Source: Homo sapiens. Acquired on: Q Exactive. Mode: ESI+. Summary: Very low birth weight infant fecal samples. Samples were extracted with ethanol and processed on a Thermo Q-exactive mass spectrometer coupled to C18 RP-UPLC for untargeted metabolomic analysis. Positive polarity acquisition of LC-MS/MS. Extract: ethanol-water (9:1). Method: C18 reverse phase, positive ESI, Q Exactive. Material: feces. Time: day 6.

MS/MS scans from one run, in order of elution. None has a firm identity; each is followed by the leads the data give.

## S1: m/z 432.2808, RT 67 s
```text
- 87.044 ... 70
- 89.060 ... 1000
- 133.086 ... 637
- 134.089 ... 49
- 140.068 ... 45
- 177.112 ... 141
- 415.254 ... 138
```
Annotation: Likely Nonaethylene glycol, OCCOCCOCCOCCOCCOCCOCCOCCOCCO (C18H38O10, [M+NH4]+). Class: Organooxygen compounds. (p = 0.88).
Chance of each structure for C18H38O10 [M+NH4]+: Nonaethylene glycol, OCCOCCOCCOCCOCCOCCOCCOCCOCCO: 88% | not listed: 12%
Peak assignments: 87.044 C4H7O2+ | 89.060 C4H9O2+ from *CCOCCO | 177.112 C8H17O4+ from *CCOCCOCCOCCO | 415.254 C18H39O10+ loss of NH3

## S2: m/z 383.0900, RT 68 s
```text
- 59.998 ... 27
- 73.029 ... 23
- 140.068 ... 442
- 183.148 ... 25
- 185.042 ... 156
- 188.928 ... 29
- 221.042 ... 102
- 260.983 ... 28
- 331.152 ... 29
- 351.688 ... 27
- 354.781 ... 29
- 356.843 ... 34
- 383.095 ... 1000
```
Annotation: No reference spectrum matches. Candidate ion formulas, none certain: C10H20N2NaO12+ (score 0.09, explains 70%). Low-mass fragments fit 73.029 C3H5O2+.

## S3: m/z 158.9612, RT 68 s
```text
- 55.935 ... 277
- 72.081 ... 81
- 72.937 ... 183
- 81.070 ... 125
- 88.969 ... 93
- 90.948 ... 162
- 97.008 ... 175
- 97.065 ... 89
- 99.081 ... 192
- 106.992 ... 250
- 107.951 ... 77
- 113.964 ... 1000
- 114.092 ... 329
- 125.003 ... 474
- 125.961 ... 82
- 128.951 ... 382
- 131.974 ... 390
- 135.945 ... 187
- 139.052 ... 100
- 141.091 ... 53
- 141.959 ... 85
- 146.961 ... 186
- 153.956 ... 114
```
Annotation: Reads as inorganic or metal-containing ion. (p = 0.80)

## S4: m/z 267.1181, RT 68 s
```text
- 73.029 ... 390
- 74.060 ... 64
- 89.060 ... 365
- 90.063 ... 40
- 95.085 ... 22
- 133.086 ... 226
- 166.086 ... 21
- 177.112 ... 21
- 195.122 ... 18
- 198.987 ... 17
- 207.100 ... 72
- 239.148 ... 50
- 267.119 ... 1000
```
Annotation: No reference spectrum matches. Candidate ion formulas, none certain: C9H19N2O7+ (score 0.19, explains 75%). Low-mass fragments fit 95.085 C7H11+, 89.060 C4H9O2+, 74.060 C3H8NO+, 73.029 C3H5O2+. Commonly read as 89.060 (polyethylene glycol unit), though other structures fit.

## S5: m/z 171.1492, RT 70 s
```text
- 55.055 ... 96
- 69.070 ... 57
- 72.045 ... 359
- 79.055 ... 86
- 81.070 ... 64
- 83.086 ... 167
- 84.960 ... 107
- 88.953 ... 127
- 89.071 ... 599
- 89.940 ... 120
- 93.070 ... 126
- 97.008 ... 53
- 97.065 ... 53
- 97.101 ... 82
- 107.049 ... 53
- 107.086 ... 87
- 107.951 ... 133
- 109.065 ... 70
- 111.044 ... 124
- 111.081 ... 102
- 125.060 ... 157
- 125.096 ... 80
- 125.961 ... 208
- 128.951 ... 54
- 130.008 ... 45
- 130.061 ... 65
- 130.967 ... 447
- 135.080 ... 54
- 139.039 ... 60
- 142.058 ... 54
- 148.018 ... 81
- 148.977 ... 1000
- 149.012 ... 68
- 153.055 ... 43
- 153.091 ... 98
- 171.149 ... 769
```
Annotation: Ion formula probably C9H19N2O+.

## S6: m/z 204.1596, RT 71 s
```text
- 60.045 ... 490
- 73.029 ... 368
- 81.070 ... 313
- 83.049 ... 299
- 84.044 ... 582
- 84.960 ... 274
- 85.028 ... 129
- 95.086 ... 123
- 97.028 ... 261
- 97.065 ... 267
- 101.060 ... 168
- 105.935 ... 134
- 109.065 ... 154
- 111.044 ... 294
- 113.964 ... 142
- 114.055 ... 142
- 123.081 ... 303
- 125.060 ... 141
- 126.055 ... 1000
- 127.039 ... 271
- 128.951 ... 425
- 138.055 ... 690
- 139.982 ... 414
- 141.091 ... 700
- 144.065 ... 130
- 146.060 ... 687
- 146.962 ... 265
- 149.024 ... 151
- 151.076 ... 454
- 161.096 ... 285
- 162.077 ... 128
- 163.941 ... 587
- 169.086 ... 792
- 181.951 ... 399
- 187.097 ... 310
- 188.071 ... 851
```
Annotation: Ion formula probably C10H22NO3+. This scan alone may not settle the call. Some main peaks are unassigned, so the spectrum may be mixed.

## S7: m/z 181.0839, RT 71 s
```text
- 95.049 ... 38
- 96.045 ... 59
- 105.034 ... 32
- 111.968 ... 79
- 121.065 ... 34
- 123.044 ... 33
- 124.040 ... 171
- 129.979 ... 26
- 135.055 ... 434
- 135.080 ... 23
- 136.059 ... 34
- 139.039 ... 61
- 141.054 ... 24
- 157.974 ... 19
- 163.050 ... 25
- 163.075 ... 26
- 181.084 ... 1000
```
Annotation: Ion formula probably C8H14NaO3+. This scan alone may not settle the call.

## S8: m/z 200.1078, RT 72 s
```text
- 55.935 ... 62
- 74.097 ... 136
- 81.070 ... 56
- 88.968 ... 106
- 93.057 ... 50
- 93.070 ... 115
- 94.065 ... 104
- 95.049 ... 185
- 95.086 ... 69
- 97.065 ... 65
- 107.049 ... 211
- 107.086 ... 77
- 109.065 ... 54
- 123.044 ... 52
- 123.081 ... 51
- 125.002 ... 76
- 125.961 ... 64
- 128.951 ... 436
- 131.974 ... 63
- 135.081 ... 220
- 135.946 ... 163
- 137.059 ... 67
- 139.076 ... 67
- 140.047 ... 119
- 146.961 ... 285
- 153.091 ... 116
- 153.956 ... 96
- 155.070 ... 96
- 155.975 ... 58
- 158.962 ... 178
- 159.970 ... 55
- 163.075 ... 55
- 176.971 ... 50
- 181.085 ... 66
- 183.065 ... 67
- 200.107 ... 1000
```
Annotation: Ion C13H14NO+, likely [M+H]+ of C13H13NO; structure open.

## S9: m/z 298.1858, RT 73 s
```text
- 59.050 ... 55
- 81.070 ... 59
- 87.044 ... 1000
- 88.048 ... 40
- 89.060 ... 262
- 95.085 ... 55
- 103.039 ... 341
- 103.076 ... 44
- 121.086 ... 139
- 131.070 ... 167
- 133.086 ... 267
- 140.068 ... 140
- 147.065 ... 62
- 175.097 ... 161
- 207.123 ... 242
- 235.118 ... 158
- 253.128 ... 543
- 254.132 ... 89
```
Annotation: Ion formula C12H28NO7+; adduct and structure open. This scan alone may not settle the call. (p = 0.92).
Peak assignments: 59.050 C3H7O+ | 81.070 C6H9+ | 87.044 C4H7O2+ | 89.060 C4H9O2+ | 95.085 C7H11+ | 103.039 C4H7O3+ | 103.076 C5H11O2+ | 121.086 C5H13O3+ | 131.070 C6H11O3+ | 147.065 C6H11O4+ | 207.123 C9H19O5+ loss of C3H9NO2 | 235.118 C10H19O6+ loss of C2H9NO | 253.128 C10H21O7+ loss of C2H7N

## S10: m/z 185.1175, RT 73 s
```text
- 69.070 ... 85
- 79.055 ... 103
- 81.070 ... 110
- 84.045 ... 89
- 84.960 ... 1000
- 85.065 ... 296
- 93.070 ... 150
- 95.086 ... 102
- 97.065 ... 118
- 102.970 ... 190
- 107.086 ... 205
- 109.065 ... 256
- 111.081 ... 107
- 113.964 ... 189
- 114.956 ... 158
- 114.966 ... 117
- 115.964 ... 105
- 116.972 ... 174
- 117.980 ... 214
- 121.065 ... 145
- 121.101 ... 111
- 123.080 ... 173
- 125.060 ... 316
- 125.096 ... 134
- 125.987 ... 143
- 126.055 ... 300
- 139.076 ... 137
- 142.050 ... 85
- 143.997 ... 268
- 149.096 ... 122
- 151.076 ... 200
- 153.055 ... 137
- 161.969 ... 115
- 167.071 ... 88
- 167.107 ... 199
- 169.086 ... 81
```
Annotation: Ion C10H17O3+, likely [M+H]+ of C10H16O3; structure open.

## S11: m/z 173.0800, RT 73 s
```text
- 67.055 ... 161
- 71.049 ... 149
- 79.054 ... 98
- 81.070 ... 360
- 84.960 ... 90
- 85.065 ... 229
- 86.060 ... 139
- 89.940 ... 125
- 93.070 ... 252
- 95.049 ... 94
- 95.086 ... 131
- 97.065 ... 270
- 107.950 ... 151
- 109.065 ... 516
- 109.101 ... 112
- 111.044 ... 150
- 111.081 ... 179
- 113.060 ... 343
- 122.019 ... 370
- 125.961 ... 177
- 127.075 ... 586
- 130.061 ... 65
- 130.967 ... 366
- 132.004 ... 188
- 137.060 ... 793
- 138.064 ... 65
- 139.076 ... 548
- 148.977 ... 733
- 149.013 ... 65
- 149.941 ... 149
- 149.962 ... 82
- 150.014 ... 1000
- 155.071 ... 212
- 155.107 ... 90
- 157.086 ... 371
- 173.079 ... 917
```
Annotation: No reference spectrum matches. No formula scored well. Neutral losses: 2 H2O to 137.060, CH2O2 to 127.075, C2H4O2 to 113.060, CH2O2 + H2O to 109.065. Low-mass fragments fit 95.086 C7H11+, 93.070 C7H9+, 81.070 C6H9+, 79.054 C6H7+, 67.055 C5H7+.

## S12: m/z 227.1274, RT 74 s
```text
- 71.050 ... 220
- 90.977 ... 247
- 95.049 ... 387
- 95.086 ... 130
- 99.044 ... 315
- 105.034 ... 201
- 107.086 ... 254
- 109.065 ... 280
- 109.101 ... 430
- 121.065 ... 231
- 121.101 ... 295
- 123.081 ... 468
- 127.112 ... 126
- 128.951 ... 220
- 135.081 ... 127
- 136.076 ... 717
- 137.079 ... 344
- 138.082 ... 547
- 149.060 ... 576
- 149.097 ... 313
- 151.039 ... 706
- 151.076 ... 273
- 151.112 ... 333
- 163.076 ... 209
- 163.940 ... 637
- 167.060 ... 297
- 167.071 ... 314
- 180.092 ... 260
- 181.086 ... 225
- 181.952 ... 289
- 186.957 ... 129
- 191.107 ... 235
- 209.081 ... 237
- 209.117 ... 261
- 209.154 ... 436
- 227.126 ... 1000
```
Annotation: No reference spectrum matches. No formula scored well. Neutral losses: H2O to 209.117, 2 H2O to 191.107, C2H6O to 181.086, C5H8O4 to 95.086. Low-mass fragments fit 121.101 C9H13+, 109.101 C8H13+, 107.086 C8H11+, 95.086 C7H11+.

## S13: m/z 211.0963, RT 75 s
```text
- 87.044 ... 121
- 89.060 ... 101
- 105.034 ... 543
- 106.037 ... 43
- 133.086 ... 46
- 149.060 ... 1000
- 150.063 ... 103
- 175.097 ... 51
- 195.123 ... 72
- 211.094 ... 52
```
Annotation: [M+H]+ of C11H14O4; a weak lead is 2-(2-Hydroxyethoxy)ethyl benzoate, O=C(OCCOCCO)c1ccccc1 or something close to it. Class: Benzene and substituted derivatives. (p = 0.52).
Chance of each structure for C11H14O4 [M+H]+: 2-(2-Hydroxyethoxy)ethyl benzoate, O=C(OCCOCCO)c1ccccc1: 43% | not listed: 57%
Peak assignments: 87.044 C4H7O2+ | 89.060 C4H9O2+ | 105.034 C7H5O+ | 149.060 C9H9O2+ loss of C2H6O2

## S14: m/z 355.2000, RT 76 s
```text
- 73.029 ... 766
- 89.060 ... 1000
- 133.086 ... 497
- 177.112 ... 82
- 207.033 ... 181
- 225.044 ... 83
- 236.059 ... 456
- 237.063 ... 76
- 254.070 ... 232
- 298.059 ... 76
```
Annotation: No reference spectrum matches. No formula scored well. Low-mass fragments fit 89.060 C4H9O2+, 73.029 C3H5O2+. Commonly read as 89.060 (polyethylene glycol unit), though other structures fit.

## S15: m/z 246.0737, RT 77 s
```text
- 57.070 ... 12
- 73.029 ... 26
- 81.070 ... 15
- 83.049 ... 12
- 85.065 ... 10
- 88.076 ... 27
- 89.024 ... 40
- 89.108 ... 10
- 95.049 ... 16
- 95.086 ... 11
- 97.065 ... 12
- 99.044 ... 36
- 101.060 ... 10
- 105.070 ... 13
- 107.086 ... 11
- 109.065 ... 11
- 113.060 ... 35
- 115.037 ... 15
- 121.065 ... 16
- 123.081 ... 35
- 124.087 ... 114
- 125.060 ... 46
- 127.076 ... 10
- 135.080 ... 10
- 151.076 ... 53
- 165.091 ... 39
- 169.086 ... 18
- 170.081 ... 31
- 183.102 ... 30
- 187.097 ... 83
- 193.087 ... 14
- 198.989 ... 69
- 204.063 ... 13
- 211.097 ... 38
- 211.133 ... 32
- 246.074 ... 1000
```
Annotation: Ion formula probably C11H13NNaO4+. This scan alone may not settle the call. (p = 0.84).
Peak assignments: 57.070 C4H9+ | 73.029 C3H5O2+ | 81.070 C6H9+ | 83.049 C5H7O+ | 85.065 C5H9O+ | 88.076 C4H10NO+ | 89.024 C3H5O3+ | 95.049 C6H7O+ | 95.086 C7H11+ | 97.065 C6H9O+ | 99.044 C5H7O2+ | 101.060 C5H9O2+ | 105.070 C8H9+ | 107.086 C8H11+ | 109.065 C7H9O+ | 113.060 C6H9O2+ | 115.037 C3H8NaO3+ | 121.065 C8H9O+ | 123.081 C8H11O+ | 125.060 C7H9O2+ | 127.076 C7H11O2+ | 135.080 C9H11O+ | 151.076 C9H11O2+ loss of C2H2NNaO2 | 165.091 C10H13O2+ loss of CNNaO2 | 169.086 C9H13O3+ loss of C2NNaO | 170.081 C8H12NO3+ loss of C3HNaO | 193.087 C11H13O3+ loss of NNaO | 204.063 C9H11NNaO3+ loss of C2H2O | 246.074 C11H13NNaO4+ (precursor)
